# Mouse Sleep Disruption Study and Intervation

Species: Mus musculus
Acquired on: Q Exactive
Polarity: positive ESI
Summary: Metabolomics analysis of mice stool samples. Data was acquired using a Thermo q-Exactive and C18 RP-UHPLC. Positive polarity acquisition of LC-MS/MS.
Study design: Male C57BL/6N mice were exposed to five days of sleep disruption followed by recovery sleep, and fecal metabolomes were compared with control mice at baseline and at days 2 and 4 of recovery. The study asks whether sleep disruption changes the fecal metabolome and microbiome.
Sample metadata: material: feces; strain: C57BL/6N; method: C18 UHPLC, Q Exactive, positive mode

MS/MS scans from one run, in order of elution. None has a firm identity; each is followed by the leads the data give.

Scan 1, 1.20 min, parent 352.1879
* 120.0808 -> 100
* 235.1077 -> 49 [C12H15N2O3+ (loss of C5H11NO2)]
* 136.0757 -> 46 [C8H10NO+]
* 240.0954 -> 36
* 72.0811 -> 33 [C4H10N+]
* 86.0965 -> 31 [C5H12N+]
* 143.1179 -> 28 [C7H15N2O+]
* 249.1594 -> 16 [C14H21N2O2+ (loss of C3H5NO3)]
* 263.1022 -> 14 [C13H15N2O4+ (loss of C4H11NO)]
* 217.0974 -> 14 [C12H13N2O2+ (loss of C5H13NO3)]
What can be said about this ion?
[M+H]+ of C17H25N3O5; a weak lead is Ser-Val-Phe, CC(C)C(NC(=O)C(N)CO)C(=O)NC(Cc1ccccc1)C(=O)O or something close to it. Estimated probability 0.51.

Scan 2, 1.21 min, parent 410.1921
* 136.0757 -> 100 [C8H10NO+]
* 120.0808 -> 88
* 72.0811 -> 57 [C4H10N+]
* 86.0965 -> 50 [C5H12N+]
* 249.1595 -> 36 [C14H21N2O2+ (loss of C5H7NO5)]
* 182.0812 -> 34 [C9H12NO3+]
* 201.1233 -> 25 [C9H17N2O3+]
* 183.1128 -> 25 [C9H15N2O2+]
* 297.1158 -> 16
* 165.0546 -> 16 [C9H9O3+]
Identity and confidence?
[M+H]+ of C19H27N3O7; a weak lead is Glu-Val-Tyr, CC(C)C(NC(=O)C(N)CCC(=O)O)C(=O)NC(Cc1ccc(O)cc1)C(=O)O or something close to it. Class: Polypeptides. A better scan would help confirm this. Estimated probability 0.60.
Candidates for C19H27N3O7 [M+H]+, with the chance of each: Glu-Val-Tyr, CC(C)C(NC(=O)C(N)CCC(=O)O)C(=O)NC(Cc1ccc(O)cc1)C(=O)O, p=60% | other, p=40%

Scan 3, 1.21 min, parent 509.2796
* 129.1386 -> 100 [C7H17N2+]
* 509.2763 -> 98 [C28H37N4O5+ precursor]
* 112.1121 -> 67 [C7H14N+]
* 70.0655 -> 37 [C4H8N+]
* 364.1176 -> 36 [C21H18NO5+ (loss of C7H19N3)]
* 72.0811 -> 20 [C4H10N+]
* 279.1338 -> 18 [C14H19N2O4+]
* 84.0809 -> 17 [C5H10N+]
* 435.1920 -> 16 [C25H27N2O5+ (loss of C3H10N2)]
* 86.0965 -> 16 [C5H12N+]
Best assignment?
Ion formula probably C28H37N4O5+. A better scan would help confirm this. Estimated probability 0.66.

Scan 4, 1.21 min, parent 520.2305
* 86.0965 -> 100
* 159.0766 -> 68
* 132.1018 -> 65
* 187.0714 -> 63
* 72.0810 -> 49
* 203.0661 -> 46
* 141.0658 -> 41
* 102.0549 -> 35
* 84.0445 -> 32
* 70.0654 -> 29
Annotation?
Fragments with one fitting formula: 102.0549 C4H8NO2+, 86.0965 C5H12N+, 84.0445 C4H6NO+, 72.0810 C4H10N+, 70.0654 C4H8N+.

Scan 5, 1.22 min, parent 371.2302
* 187.1076 -> 100 [C8H15N2O3+ (loss of C9H16N2O2)]
* 70.0654 -> 82 [C4H8N+]
* 86.0965 -> 45 [C5H12N+]
* 72.0811 -> 34 [C4H10N+]
* 157.1336 -> 15 [C8H17N2O+]
* 183.1128 -> 15 [C9H15N2O2+ (loss of C8H16N2O3)]
* 84.0809 -> 15 [C5H10N+]
* 140.0683 -> 13
* 84.0445 -> 13 [C4H6NO+]
* 316.1363 -> 12
What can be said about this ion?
Ion formula probably C17H31N4O5+. Estimated probability 0.59.

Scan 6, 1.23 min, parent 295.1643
* 86.0965 -> 100 [C5H12N+]
* 120.0807 -> 29
* 166.0862 -> 23 [C9H12NO2+ (loss of C6H11NO2)]
* 231.1126 -> 16 [C13H15N2O2+ (loss of C2H8O2)]
* 84.0445 -> 12 [C4H6NO+]
* 277.1176 -> 10
* 182.0810 -> 9 [C9H12NO3+ (loss of C6H11NO)]
* 136.0756 -> 8 [C8H10NO+ (loss of C7H13NO3)]
* 87.0997 -> 6
* 72.0810 -> 4 [C4H10N+]
Identity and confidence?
[M+H]+ of C15H22N2O4; a weak lead is H-Leu-Tyr-OH, CC(C)CC(N)C(=O)NC(Cc1ccc(O)cc1)C(=O)O or something close to it. Class: Carboxylic acids and derivatives. Estimated probability 0.55.
Candidates for C15H22N2O4 [M+H]+, with the chance of each: H-Leu-Tyr-OH, CC(C)CC(N)C(=O)NC(Cc1ccc(O)cc1)C(=O)O, p=55% | Ile-Tyr, CCC(C)C(N)C(=O)NC(Cc1ccc(O)cc1)C(=O)O, p=11% | other, p=34%

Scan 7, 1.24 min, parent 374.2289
* 86.0965 -> 100 [C5H12N+]
* 199.1805 -> 34 [C11H23N2O+ (loss of C6H9NO5)]
* 72.0811 -> 33 [C4H10N+]
* 143.1179 -> 16 [C7H15N2O+]
* 227.1756 -> 12 [C12H23N2O2+ (loss of C5H9NO4)]
* 189.1235 -> 10 [C8H17N2O3+ (loss of C9H15NO3)]
* 132.1019 -> 9 [C6H14NO2+]
* 70.0655 -> 8 [C4H8N+]
* 159.0766 -> 8 [C6H11N2O3+]
* 187.0713 -> 8 [C7H11N2O4+ (loss of C10H21NO2)]
What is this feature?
Ion C17H32N3O6+, likely [M+H]+ of C17H31N3O6; structure open. Estimated probability 0.98.
Candidates for C17H31N3O6 [M+H]+, with the chance of each: Leu-Leu-Glu, CC(C)CC(N)C(=O)NC(CC(C)C)C(=O)NC(CCC(=O)O)C(=O)O, p=11% | Ile-Leu-Glu, CCC(C)C(N)C(=O)NC(CC(C)C)C(=O)NC(CCC(=O)O)C(=O)O, p=6% | Ile-Ile-Glu, CCC(C)C(N)C(=O)NC(C(=O)NC(CCC(=O)O)C(=O)O)C(C)CC, p=4% | other, p=79%

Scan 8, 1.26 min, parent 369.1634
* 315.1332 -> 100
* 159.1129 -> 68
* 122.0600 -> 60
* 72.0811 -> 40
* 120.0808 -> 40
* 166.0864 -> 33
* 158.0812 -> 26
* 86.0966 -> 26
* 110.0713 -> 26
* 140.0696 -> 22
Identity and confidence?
Ranked ion formulas (unconfirmed): C17H25N2O7+ (score 0.10, explains 100%). Precursor loses 3 H2O to 315.1332, C8H13NO5 to 166.0864. Fragments with one fitting formula: 86.0966 C5H12N+, 72.0811 C4H10N+.

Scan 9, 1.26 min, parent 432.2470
* 86.0965 -> 100 [C5H12N+]
* 72.0811 -> 71 [C4H10N+]
* 187.1076 -> 26 [C8H15N2O3+]
* 201.1232 -> 22 [C9H17N2O3+]
* 70.0654 -> 21 [C4H8N+]
* 217.0820 -> 16 [C8H13N2O5+]
* 215.1027 -> 14 [C9H15N2O4+]
* 173.1284 -> 14 [C8H17N2O2+]
* 102.0550 -> 13 [C4H8NO2+]
* 132.1018 -> 12 [C6H14NO2+]
What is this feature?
Ion C18H34N5O7+, likely [M+H]+ of C18H33N5O7; structure open. A better scan would help confirm this. Estimated probability 0.75.

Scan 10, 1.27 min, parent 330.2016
* 70.0654 -> 100 [C4H8N+]
* 229.1547 -> 74 [C11H21N2O3+ (loss of C4H7NO2)]
* 86.0965 -> 50 [C5H12N+]
* 189.1234 -> 29 [C8H17N2O3+ (loss of C7H11NO2)]
* 171.1128 -> 29 [C8H15N2O2+ (loss of C7H13NO3)]
* 72.0811 -> 26 [C4H10N+]
* 132.1019 -> 25 [C6H14NO2+ (loss of C9H14N2O3)]
* 199.1075 -> 22 [C9H15N2O3+ (loss of C6H13NO2)]
* 330.2014 -> 21 [C15H28N3O5+ precursor]
* 115.0866 -> 20 [C5H11N2O+]
Which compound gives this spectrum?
Ion C15H28N3O5+, likely [M+H]+ of C15H27N3O5; structure open. Estimated probability 0.99.
Candidates for C15H27N3O5 [M+H]+, with the chance of each: Thr-Pro-Ile, CCC(C)C(NC(=O)C1CCCN1C(=O)C(N)C(C)O)C(=O)O, p=14% | Thr-Pro-Leu, CC(C)CC(NC(=O)C1CCCN1C(=O)C(N)C(C)O)C(=O)O, p=4% | other, p=82%

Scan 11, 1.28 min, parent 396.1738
* 187.1077 -> 100 [C8H15N2O3+]
* 120.0808 -> 82
* 72.0811 -> 82 [C4H10N+]
* 136.0757 -> 66 [C8H10NO+]
* 86.0965 -> 50 [C5H12N+]
* 182.0812 -> 29 [C9H12NO3+]
* 215.1028 -> 27 [C9H15N2O4+ (loss of C9H11NO3)]
* 249.1231 -> 24 [C13H17N2O3+ (loss of C5H9NO4)]
* 165.0547 -> 18 [C9H9O3+]
* 70.0655 -> 18 [C4H8N+]
Best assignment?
Ion C18H26N3O7+, likely [M+H]+ of C18H25N3O7; structure open. A better scan would help confirm this. Estimated probability 0.86.
Candidates for C18H25N3O7 [M+H]+, with the chance of each: Val-Asp-Tyr, CC(C)C(N)C(=O)NC(CC(=O)O)C(=O)NC(Cc1ccc(O)cc1)C(=O)O, p=39% | other, p=61%

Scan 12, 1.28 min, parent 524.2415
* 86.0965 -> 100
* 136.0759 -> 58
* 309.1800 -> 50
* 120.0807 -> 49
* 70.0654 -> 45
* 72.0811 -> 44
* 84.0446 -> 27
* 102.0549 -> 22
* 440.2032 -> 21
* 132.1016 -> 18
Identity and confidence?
Fragments with one fitting formula: 102.0549 C4H8NO2+, 86.0965 C5H12N+, 84.0446 C4H6NO+, 72.0811 C4H10N+, 70.0654 C4H8N+.

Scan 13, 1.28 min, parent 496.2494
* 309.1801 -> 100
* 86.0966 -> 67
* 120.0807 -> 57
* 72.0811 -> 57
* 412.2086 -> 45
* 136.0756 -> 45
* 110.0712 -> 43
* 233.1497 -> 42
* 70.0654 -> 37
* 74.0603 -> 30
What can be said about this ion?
Ranked ion formulas (unconfirmed): C20H38N3O11+ (score 0.09, explains 100%). Fragments with one fitting formula: 86.0966 C5H12N+, 74.0603 C3H8NO+, 72.0811 C4H10N+, 70.0654 C4H8N+.

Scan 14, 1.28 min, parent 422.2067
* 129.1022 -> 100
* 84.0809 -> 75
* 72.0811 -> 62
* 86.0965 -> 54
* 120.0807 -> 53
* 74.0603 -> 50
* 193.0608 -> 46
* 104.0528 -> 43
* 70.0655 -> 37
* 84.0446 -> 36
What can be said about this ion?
Fragments with one fitting formula: 86.0965 C5H12N+, 84.0809 C5H10N+, 84.0446 C4H6NO+, 74.0603 C3H8NO+, 72.0811 C4H10N+, 70.0655 C4H8N+.

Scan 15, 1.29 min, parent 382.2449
* 110.0713 -> 100 [C5H8N3+]
* 223.1555 -> 76 [C11H19N4O+ (loss of C7H13NO3)]
* 251.1505 -> 45 [C12H19N4O2+ (loss of C6H13NO2)]
* 86.0966 -> 25 [C5H12N+]
* 178.1339 -> 25 [C10H16N3+]
* 120.0808 -> 18
* 74.0603 -> 16 [C3H8NO+]
* 382.2464 -> 14 [C18H32N5O4+ precursor]
* 72.0811 -> 12 [C4H10N+]
* 138.0661 -> 12 [C6H8N3O+]
Best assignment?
[M+H]+ of C18H31N5O4; a weak lead is CCC(C)C(NC(=O)C(Cc1cnc[nH]1)NC(=O)C(N)CC(C)C)C(=O)O or something close to it. Class: Polypeptides. Estimated probability 0.52.

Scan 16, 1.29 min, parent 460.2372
* 86.0965 -> 100 [C5H12N+]
* 72.0811 -> 54 [C4H10N+]
* 201.0869 -> 32 [C8H13N2O4+]
* 84.0445 -> 22 [C4H6NO+]
* 102.0549 -> 21 [C4H8NO2+]
* 70.0654 -> 18 [C4H8N+]
* 101.0709 -> 16 [C4H9N2O+]
* 242.1499 -> 16 [C11H20N3O3+]
* 143.1180 -> 15 [C7H15N2O+]
* 171.1129 -> 14 [C8H15N2O2+]
Identity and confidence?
Ion C19H34N5O8+, likely [M+H]+ of C19H33N5O8; structure open. Estimated probability 0.85.

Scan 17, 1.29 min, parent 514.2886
* 70.0654 -> 100 [C4H8N+]
* 217.1184 -> 80 [C9H17N2O4+]
* 197.1283 -> 21 [C10H17N2O2+]
* 169.1335 -> 18 [C9H17N2O+]
* 514.2892 -> 17 [C23H40N5O8+ precursor]
* 72.0811 -> 15 [C4H10N+]
* 199.1077 -> 14 [C9H15N2O3+]
* 257.1133 -> 11 [C11H17N2O5+]
* 298.1754 -> 11 [C14H24N3O4+]
* 171.1128 -> 11 [C8H15N2O2+]
Which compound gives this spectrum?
Ion C23H40N5O8+, likely [M+H]+ of C23H39N5O8; structure open. Class: Peptidomimetics. A better scan would help confirm this. Estimated probability 0.91.
Candidates for C23H39N5O8 [M+H]+, with the chance of each: CC(C)C(N)C(=O)N1CCCC1C(=O)NC(C(=O)N1CCCC1C(=O)NC(C(=O)O)C(C)O)C(C)O (in silico), p=17% | other, p=83%

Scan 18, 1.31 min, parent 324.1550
* 120.0808 -> 100
* 131.0815 -> 86 [C5H11N2O2+ (loss of C10H11NO3)]
* 166.0863 -> 82 [C9H12NO2+ (loss of C6H10N2O3)]
* 159.0766 -> 48 [C6H11N2O3+ (loss of C9H11NO2)]
* 86.0965 -> 36 [C5H12N+]
* 70.0654 -> 25 [C4H8N+]
* 72.0811 -> 24 [C4H10N+]
* 84.0809 -> 21 [C5H10N+]
* 113.0708 -> 18 [C5H9N2O+]
* 60.0449 -> 17 [C2H6NO+]
Annotation?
[M+H]+ of C15H21N3O5; probably Ala-Ser-Phe, CC(N)C(=O)NC(CO)C(=O)NC(Cc1ccccc1)C(=O)O or a near isomer. Class: Polypeptides. Estimated probability 0.75.
Candidates for C15H21N3O5 [M+H]+, with the chance of each: Ala-Ser-Phe, CC(N)C(=O)NC(CO)C(=O)NC(Cc1ccccc1)C(=O)O, p=75% | other, p=25%

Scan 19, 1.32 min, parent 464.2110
* 86.0965 -> 100 [C5H12N+]
* 251.1023 -> 68
* 216.0982 -> 50
* 72.0810 -> 47 [C4H10N+]
* 70.0655 -> 47 [C4H8N+]
* 104.0528 -> 46
* 132.1018 -> 43 [C6H14NO2+]
* 105.0658 -> 40 [C3H9N2O2+]
* 60.0448 -> 37 [C2H6NO+]
* 279.0969 -> 36
Annotation?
Ion formula probably C19H31N5NaO7+. This ion alone may not settle the call. Estimated probability 0.54.

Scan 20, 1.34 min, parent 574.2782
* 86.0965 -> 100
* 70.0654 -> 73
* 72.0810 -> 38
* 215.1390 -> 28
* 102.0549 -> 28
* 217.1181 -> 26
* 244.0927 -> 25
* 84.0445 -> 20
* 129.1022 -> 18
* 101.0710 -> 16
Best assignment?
Fragments with one fitting formula: 102.0549 C4H8NO2+, 101.0710 C4H9N2O+, 86.0965 C5H12N+, 84.0445 C4H6NO+, 72.0810 C4H10N+, 70.0654 C4H8N+.

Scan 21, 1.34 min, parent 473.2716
* 86.0965 -> 100 [C5H12N+]
* 178.0723 -> 90
* 72.0810 -> 81 [C4H10N+]
* 70.0654 -> 44 [C4H8N+]
* 147.0764 -> 21 [C5H11N2O3+]
* 129.1022 -> 20
* 87.0553 -> 19 [C3H7N2O+]
* 84.0809 -> 18 [C5H10N+]
* 84.0445 -> 17 [C4H6NO+]
* 228.1344 -> 16 [C10H18N3O3+]
Which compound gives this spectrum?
Ion formula probably C20H37N6O7+. Estimated probability 0.66.

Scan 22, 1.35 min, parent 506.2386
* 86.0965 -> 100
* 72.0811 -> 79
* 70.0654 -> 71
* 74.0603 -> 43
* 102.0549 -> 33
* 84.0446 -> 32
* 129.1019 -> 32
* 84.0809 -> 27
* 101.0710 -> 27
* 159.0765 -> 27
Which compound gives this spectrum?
Fragments with one fitting formula: 102.0549 C4H8NO2+, 101.0710 C4H9N2O+, 86.0965 C5H12N+, 84.0809 C5H10N+, 84.0446 C4H6NO+, 74.0603 C3H8NO+, 72.0811 C4H10N+, 70.0654 C4H8N+.

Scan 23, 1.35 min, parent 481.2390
* 120.0807 -> 100
* 110.0713 -> 50 [C5H8N3+]
* 72.0811 -> 44 [C4H10N+]
* 86.0966 -> 40 [C5H12N+]
* 481.2390 -> 35 [C19H34N6NaO7+ precursor]
* 136.0755 -> 30 [C8H10NO+]
* 70.0655 -> 28 [C4H8N+]
* 102.0549 -> 18 [C4H8NO2+]
* 84.0809 -> 17 [C5H10N+]
* 219.1489 -> 17 [C13H19N2O+]
Best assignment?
Ion formula probably C19H34N6NaO7+. This ion alone may not settle the call. Estimated probability 0.57.

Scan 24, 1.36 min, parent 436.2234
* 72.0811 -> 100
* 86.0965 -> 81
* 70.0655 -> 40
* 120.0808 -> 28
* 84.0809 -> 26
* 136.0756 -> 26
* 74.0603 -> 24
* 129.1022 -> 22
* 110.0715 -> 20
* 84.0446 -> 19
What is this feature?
Ranked ion formulas (unconfirmed): C25H30N3O4+ (score 0.23, explains 97%). Fragments with one fitting formula: 86.0965 C5H12N+, 84.0809 C5H10N+, 84.0446 C4H6NO+, 74.0603 C3H8NO+, 72.0811 C4H10N+, 70.0655 C4H8N+.

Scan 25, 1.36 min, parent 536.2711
* 70.0654 -> 100 [C4H8N+]
* 536.2706 -> 90 [C25H38N5O8+ precursor]
* 86.0966 -> 84 [C5H12N+]
* 72.0810 -> 74 [C4H10N+]
* 120.0807 -> 46
* 164.1070 -> 37 [C10H14NO+]
* 84.0808 -> 35 [C5H10N+]
* 277.1898 -> 35 [C16H25N2O2+]
* 102.0553 -> 31 [C4H8NO2+]
* 279.1341 -> 29 [C14H19N2O4+]
What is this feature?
Ion formula probably C25H38N5O8+. The call may need more than this one scan. Estimated probability 0.60.

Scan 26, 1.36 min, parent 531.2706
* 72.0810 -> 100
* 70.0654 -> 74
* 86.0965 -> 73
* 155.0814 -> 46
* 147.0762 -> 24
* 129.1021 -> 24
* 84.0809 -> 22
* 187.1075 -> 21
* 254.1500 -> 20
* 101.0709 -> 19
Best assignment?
Fragments with one fitting formula: 101.0709 C4H9N2O+, 86.0965 C5H12N+, 84.0809 C5H10N+, 72.0810 C4H10N+, 70.0654 C4H8N+.

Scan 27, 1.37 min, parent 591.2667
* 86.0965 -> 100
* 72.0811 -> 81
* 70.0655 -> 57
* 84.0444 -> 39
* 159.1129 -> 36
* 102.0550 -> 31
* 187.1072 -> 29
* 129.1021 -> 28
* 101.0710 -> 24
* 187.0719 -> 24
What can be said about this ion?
Fragments with one fitting formula: 102.0550 C4H8NO2+, 101.0710 C4H9N2O+, 86.0965 C5H12N+, 84.0444 C4H6NO+, 72.0811 C4H10N+, 70.0655 C4H8N+.

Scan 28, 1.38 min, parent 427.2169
* 373.1760 -> 100
* 200.1279 -> 81 [C10H18NO3+]
* 86.0965 -> 68 [C5H12N+]
* 164.1071 -> 65 [C10H14NO+]
* 70.0654 -> 34 [C4H8N+]
* 120.0807 -> 33
* 180.0654 -> 29 [C9H10NO3+]
* 96.0444 -> 26 [C5H6NO+]
* 374.1806 -> 25
* 166.0863 -> 25 [C9H12NO2+]
Best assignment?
Ion formula probably C19H31N4O7+. This ion alone may not settle the call. Estimated probability 0.83.

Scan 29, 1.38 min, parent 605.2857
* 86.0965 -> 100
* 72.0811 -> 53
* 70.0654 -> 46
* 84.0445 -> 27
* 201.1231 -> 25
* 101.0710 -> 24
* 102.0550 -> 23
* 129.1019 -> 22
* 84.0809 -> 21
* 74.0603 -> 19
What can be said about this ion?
Fragments with one fitting formula: 102.0550 C4H8NO2+, 101.0710 C4H9N2O+, 86.0965 C5H12N+, 84.0809 C5H10N+, 84.0445 C4H6NO+, 74.0603 C3H8NO+, 72.0811 C4H10N+, 70.0654 C4H8N+.

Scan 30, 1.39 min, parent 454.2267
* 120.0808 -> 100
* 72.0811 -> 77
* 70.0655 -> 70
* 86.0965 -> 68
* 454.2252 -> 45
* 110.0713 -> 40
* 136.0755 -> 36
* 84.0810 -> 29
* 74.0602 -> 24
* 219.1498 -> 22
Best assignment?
Ion formula probably C19H36NO11+. The call may need more than this one scan. Estimated probability 0.57.
